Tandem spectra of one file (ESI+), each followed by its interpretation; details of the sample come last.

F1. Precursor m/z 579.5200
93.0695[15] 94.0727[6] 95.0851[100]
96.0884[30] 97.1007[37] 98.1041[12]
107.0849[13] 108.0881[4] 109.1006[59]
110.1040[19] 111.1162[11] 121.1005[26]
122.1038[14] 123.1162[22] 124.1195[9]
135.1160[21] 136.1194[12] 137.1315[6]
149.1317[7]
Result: By mass alone: 149.1317 C11H17+, 137.1315 C10H17+, 135.1160 C10H15+, 123.1162 C9H15+, 121.1005 C9H13+, 111.1162 C8H15+, 109.1006 C8H13+, 107.0849 C8H11+, 97.1007 C7H13+, 95.0851 C7H11+, 93.0695 C7H9+. tR 69.0 min.

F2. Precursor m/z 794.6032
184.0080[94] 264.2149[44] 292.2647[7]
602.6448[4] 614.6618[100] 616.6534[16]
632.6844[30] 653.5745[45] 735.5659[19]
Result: Ion formula probably C46H85NO7P+. A better scan would help confirm this. tR 58.8 min.

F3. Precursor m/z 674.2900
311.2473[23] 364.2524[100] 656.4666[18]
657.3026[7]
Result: Unknown. tR 44.2 min.

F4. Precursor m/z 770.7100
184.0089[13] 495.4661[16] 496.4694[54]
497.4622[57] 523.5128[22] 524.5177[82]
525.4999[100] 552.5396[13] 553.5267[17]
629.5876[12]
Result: Ion formula probably C47H94NO6+. The selected precursor is its M+2 isotope peak. tR 66.3 min.

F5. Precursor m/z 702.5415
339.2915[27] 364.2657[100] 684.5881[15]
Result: The ion is C39H77NO7P+. A better scan would help confirm this. tR 54.0 min.

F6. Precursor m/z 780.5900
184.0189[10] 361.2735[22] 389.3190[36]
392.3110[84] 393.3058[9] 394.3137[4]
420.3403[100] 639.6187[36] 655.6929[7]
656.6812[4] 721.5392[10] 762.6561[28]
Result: Ion formula probably C45H83NO7P+. A better scan would help confirm this. tR 55.5 min.

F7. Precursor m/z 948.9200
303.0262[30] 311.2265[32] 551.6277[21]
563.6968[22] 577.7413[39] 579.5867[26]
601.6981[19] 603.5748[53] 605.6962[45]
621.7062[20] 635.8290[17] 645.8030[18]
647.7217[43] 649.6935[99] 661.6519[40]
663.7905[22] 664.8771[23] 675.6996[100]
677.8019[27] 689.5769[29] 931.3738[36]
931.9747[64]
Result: Ion formula probably C61H120NO5+. The selected precursor is its M+2 isotope peak. tR 74.2 min.

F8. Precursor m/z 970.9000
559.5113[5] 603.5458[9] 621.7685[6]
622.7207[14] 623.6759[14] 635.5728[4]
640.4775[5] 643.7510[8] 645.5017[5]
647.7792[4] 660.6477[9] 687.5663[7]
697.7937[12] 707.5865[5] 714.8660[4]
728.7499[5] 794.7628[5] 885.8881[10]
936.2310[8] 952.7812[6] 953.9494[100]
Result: Ion formula probably C63H118NO5+. The selected precursor is its M+2 isotope peak. tR 73.5 min.

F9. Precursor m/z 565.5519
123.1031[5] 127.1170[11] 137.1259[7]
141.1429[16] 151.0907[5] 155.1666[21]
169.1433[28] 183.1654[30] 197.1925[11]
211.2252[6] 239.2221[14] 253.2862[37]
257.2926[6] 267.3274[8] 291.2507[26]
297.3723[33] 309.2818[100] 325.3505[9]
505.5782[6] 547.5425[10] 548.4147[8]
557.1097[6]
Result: Neutral losses: H2O to 547.5425. By mass alone: 169.1433 C8H17N4+. tR 75.1 min.

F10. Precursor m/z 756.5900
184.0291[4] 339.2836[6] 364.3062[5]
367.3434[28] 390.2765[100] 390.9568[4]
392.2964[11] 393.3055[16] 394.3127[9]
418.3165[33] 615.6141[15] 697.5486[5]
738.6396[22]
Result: Ion formula probably C43H83NO7P+. A better scan would help confirm this. tR 52.5 min.
Peaks:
- 697.5486 C41H78O6P+ loss of C2H5NO

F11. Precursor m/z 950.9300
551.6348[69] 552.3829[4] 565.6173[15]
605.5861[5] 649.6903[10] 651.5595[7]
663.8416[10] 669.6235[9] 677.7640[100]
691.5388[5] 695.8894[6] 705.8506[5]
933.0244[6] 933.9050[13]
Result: Ion formula probably C61H122NO5+. The selected precursor is its M+2 isotope peak. tR 75.7 min.

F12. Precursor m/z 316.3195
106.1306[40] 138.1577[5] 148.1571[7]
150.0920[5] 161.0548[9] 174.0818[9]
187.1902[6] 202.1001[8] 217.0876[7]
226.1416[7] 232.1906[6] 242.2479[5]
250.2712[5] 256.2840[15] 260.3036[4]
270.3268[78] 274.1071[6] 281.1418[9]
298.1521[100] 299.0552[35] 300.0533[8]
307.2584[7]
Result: Ion formula probably C19H42NO2+. tR 48.8 min.

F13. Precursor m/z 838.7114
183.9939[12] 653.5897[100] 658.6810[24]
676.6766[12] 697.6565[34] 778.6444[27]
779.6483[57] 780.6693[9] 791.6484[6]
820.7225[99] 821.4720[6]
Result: Ion formula probably C50H96NO8+. A better scan would help confirm this. Much of the strong signal is not assigned to this ion. tR 57.5 min.

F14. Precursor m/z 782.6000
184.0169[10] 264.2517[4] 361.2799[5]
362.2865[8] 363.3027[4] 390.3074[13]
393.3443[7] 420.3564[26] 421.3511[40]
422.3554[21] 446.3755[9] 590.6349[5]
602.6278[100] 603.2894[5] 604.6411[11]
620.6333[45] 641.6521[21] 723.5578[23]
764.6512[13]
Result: Ion formula probably C45H85NO7P+. A better scan would help confirm this. tR 53.7 min.

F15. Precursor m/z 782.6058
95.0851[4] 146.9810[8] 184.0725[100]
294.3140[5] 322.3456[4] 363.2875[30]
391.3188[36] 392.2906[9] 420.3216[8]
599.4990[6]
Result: Ion formula probably C45H85NO7P+. tR 55.1 min.
Peaks:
- 599.4990 C39H67O4+ loss of C6H18NO3P
- 420.3216 C22H47NO4P+
- 392.2906 C20H43NO4P+
- 391.3188 C25H43O3+
- 363.2875 C23H39O3+
- 322.3456 C22H44N+
- 294.3140 C20H40N+
- 184.0725 C5H15NO4P+
- 95.0851 C7H11+

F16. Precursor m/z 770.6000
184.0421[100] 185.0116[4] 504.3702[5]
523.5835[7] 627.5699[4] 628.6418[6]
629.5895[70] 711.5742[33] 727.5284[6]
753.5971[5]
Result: Ion formula probably C44H85NO7P+. tR 58.7 min.

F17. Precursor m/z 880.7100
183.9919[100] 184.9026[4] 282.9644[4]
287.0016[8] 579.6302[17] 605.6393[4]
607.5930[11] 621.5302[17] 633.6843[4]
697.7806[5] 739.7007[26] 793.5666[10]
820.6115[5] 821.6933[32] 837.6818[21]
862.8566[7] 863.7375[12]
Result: Ion formula probably C52H99NO7P+. Class: Glycerophospholipids. tR 63.2 min.
Peaks:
- 183.9919 C7H5O4P+•

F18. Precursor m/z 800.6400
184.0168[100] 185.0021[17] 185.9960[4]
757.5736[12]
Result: Ion formula probably C46H89NO7P+. The selected precursor is its M+2 isotope peak. tR 50.6 min.

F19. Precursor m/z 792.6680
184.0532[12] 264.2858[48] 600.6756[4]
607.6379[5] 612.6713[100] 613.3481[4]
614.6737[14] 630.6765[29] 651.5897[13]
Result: The ion is C48H90NO7+. A better scan would help confirm this. tR 54.3 min.

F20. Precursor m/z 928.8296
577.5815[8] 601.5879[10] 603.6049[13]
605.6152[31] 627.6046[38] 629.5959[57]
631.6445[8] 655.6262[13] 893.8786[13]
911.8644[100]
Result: Ion formula probably C59H110NO6+. tR 69.3 min.

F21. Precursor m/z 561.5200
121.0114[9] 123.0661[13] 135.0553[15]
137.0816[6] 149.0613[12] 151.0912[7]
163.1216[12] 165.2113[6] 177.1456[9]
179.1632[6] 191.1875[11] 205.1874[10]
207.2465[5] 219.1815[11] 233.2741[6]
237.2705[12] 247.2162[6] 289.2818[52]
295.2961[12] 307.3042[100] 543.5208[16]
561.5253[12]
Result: By mass alone: 163.1216 C10H15N2+, 137.0816 C6H9N4+, 123.0661 C5H7N4+. tR 69.8 min.

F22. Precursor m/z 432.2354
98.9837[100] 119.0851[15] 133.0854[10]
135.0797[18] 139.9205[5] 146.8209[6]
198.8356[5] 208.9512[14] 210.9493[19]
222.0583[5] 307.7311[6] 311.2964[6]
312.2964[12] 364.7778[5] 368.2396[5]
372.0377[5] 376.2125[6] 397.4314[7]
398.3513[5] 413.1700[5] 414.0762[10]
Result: By mass alone: 135.0797 C9H11O+, 133.0854 C6H13O3+, 119.0851 C9H11+. tR 66.5 min.

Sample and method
Species: Homo sapiens
Acquired on: LTQ Orbitrap Velos
Preparation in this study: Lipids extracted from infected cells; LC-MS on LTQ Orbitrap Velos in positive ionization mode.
Sample: time: 48 h post-infection; method: lipidomics, positive ionization, LTQ Orbitrap Velos; strain: 2B4; material: cells; treatment: icSARS-CoV infection; dose: MOI 5
Study: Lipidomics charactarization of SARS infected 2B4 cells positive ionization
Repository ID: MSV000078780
